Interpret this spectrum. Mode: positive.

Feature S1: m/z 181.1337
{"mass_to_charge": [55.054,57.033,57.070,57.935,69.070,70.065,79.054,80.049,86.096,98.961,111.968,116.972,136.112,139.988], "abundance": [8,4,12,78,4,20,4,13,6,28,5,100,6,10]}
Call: Likely formula C10H16N2O ([M+H]+, ion C10H17N2O+). Much of the strong signal is not assigned to this ion. It comes off at 364 s.

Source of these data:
Organism or sample type: Amycolatopsis japonicum
Acquired on: Orbitrap ID-X
Preparation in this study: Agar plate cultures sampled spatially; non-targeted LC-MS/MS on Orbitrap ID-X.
Setting: agar plate
Project: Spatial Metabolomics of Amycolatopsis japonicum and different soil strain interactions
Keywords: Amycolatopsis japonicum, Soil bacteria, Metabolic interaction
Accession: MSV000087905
